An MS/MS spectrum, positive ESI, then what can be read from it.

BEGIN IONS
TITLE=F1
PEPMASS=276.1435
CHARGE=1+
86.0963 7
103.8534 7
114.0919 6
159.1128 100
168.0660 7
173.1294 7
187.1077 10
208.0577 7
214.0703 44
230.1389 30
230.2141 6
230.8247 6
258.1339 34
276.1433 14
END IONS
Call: Mass differences fit H2O to 258.1339, CH2O2 to 230.1389. Fragments with one fitting formula: 159.1128 C7H15N2O2+, 114.0919 C6H12NO+, 86.0963 C5H12N+. tR 0.5 min.

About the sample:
Organism: Zea mays
MS platform: Q-Exactive
Preparation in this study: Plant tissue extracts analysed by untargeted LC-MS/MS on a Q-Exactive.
Treatment: uninoculated control
Time: time point T2
Material: root
Project: Corn Time Laps II
